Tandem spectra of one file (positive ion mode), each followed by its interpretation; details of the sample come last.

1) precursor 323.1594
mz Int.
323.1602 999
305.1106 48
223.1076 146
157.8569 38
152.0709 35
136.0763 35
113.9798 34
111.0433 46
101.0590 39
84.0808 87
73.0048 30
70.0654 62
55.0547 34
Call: Ion formula probably C16H23N2O5+. Retention time: 0.5 min.
Annotated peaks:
- m/z 55.0547 C4H7+
- m/z 70.0654 C4H8N+
- m/z 84.0808 C5H10N+
- m/z 101.0590 C5H9O2+
- m/z 111.0433 C6H7O2+
- m/z 136.0763 C8H10NO+
- m/z 152.0709 C8H10NO2+
- m/z 223.1076 C11H15N2O3+
- m/z 323.1602 precursor

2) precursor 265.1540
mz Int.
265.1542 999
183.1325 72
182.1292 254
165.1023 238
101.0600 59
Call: Ion formula C14H21N2O3+; adduct and structure open. This scan alone may not settle the call. Retention time: 0.7 min.
Annotated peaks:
- m/z 101.0600 C5H9O2+
- m/z 165.1023 C9H13N2O+
- m/z 265.1542 precursor

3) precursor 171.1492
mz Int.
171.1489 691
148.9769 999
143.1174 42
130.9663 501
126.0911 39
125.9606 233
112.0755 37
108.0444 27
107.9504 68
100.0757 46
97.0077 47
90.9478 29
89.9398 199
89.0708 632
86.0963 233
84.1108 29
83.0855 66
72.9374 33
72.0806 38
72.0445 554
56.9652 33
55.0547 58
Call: Ion formula probably C9H19N2O+. Retention time: 0.5 min.

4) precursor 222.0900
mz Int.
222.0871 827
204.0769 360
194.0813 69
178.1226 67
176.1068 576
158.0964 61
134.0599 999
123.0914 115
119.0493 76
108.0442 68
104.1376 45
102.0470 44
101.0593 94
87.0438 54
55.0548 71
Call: By mass alone: 158.0964 C11H12N+, 108.0442 C6H6NO+, 87.0438 C4H7O2+, 55.0548 C4H7+. No confident formula. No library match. Retention time: 0.7 min.

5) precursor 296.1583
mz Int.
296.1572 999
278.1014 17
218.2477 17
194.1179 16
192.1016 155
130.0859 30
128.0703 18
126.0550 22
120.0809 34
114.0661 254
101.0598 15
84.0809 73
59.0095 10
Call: C12H23N3NaO4+; most likely C12H23N3O4 as [M+Na]+. No structure assigned. This scan alone may not settle the call. Retention time: 0.5 min.
Annotated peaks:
- m/z 84.0809 C5H10N+
- m/z 101.0598 C5H9O2+
- m/z 114.0661 C4H8N3O+
- m/z 120.0809 C8H10N+
- m/z 126.0550 C6H8NO2+
- m/z 128.0703 C6H10NO2+
- m/z 130.0859 C6H12NO2+
- m/z 192.1016 C11H14NO2+
- m/z 194.1179 C11H16NO2+
- m/z 296.1572 precursor

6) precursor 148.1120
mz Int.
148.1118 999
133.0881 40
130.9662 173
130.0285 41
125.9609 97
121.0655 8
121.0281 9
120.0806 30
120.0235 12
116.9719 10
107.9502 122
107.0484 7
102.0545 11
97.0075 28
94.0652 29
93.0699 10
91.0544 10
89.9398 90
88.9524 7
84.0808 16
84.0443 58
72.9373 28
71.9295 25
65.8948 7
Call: Ion formula probably C10H14N+. Another ion of the same compound would help confirm this. Retention time: 0.6 min.

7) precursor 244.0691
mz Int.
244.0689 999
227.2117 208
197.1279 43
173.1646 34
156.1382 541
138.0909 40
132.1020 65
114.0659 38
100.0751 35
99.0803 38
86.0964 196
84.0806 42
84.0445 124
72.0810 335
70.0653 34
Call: Ion formula probably C10H11N3NaO3+. Another ion of the same compound would help confirm this. Retention time: 0.6 min.

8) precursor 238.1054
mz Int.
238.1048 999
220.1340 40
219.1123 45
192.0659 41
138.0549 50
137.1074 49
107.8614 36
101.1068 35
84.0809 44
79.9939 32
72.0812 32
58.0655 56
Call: Ion formula probably C10H17NNaO4+. Another ion of the same compound would help confirm this. Retention time: 0.6 min.

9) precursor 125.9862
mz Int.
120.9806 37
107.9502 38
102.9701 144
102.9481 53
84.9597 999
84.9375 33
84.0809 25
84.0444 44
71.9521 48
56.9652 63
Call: Probably not a sample metabolite as such: calcium adduct ion, CaC3H4NO2+. Retention time: 0.6 min.

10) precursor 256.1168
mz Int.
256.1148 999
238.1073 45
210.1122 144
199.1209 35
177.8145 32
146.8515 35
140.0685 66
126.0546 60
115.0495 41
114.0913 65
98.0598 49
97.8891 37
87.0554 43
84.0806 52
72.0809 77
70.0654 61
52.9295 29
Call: Neutral losses: H2O to 238.1073, CH2O2 to 210.1122. By mass alone: 114.0913 C6H12NO+, 98.0598 C5H8NO+, 87.0554 C3H7N2O+, 84.0806 C5H10N+, 72.0809 C4H10N+, 70.0654 C4H8N+. Possible markers: 84.0806 (lysine or pipecolate immonium), 70.0654 (proline immonium). No confident formula. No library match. Retention time: 0.6 min.

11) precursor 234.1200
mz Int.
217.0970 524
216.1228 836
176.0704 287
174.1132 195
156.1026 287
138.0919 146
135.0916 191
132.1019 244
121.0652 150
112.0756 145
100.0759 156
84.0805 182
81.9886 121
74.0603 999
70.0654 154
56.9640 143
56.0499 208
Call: By mass alone: 138.0919 C8H12NO+, 135.0916 C8H11N2+, 132.1019 C6H14NO2+, 121.0652 C8H9O+, 112.0756 C6H10NO+, 100.0759 C5H10NO+, 84.0805 C5H10N+, 74.0603 C3H8NO+, 70.0654 C4H8N+, 56.0499 C3H6N+. Possible markers: 84.0805 (lysine or pipecolate immonium), 70.0654 (proline immonium). No confident formula. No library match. Retention time: 0.5 min.

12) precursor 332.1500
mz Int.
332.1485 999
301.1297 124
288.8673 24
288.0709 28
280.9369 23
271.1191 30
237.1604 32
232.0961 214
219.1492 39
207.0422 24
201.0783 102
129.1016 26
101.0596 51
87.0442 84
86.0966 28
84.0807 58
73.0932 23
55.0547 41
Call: Ion formula probably C18H22NO5+. Retention time: 0.5 min.
Annotated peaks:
- m/z 55.0547 C4H7+
- m/z 84.0807 C5H10N+
- m/z 86.0966 C5H12N+
- m/z 87.0442 C4H7O2+
- m/z 101.0596 C5H9O2+
- m/z 201.0783 C12H11NO2+•
- m/z 232.0961 C13H14NO3+
- m/z 271.1191 C16H17NO3+•
- m/z 301.1297 C17H19NO4+•
- m/z 332.1485 precursor
Ranked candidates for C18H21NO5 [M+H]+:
- Undulatine, COc1c2c(cc3c1OCO3)C13CCN(C2)C1CC(OC)C1OC13 0.06
- COc1c2c(cc3c1C14CCN(C3)C1CC(OC)C1OC14)OCO2 0.04
- none of these 0.90

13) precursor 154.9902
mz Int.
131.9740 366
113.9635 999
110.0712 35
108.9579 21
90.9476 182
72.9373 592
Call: Reads as inorganic or metal-containing ion. Retention time: 0.5 min.

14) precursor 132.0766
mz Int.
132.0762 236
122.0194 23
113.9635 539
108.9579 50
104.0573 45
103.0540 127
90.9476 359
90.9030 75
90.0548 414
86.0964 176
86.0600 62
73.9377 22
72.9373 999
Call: Ion formula C4H10N3O2+; adduct and structure open. Some main peaks are unassigned, so the spectrum may be mixed. Retention time: 0.5 min.

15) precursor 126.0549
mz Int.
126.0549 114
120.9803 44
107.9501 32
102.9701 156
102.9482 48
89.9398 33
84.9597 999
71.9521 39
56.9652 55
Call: Ion formula C6H8NO2+; adduct and structure open. This scan alone may not settle the call. Some main peaks are unassigned, so the spectrum may be mixed. Retention time: 0.6 min.

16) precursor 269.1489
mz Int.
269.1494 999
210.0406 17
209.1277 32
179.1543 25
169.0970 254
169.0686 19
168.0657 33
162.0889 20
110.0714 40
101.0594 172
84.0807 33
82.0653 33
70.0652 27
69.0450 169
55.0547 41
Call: Ion formula probably C13H21N2O4+. Another ion of the same compound would help confirm this. Retention time: 0.5 min.
Annotated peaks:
- m/z 55.0547 C4H7+
- m/z 69.0450 C3H5N2+
- m/z 70.0652 C4H8N+
- m/z 82.0653 C5H8N+
- m/z 84.0807 C5H10N+
- m/z 101.0594 C5H9O2+
- m/z 168.0657 C8H10NO3+
- m/z 169.0970 C8H13N2O2+
- m/z 179.1543 C11H19N2+ (loss of C2H2O4)
- m/z 209.1277 C11H17N2O2+ (loss of C2H4O2)
- m/z 269.1494 precursor

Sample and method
Organism or sample type: Rattus norvegicus
Instrument: Q Exactive
Preparation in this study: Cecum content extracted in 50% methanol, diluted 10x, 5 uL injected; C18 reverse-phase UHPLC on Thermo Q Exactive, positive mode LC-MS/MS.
Sample: material: cecum; extract: 50% MeOH; method: C18 reverse phase, positive mode, Q Exactive; setting: site MI
Study: CMI - SEED - Cecum Metabolomics
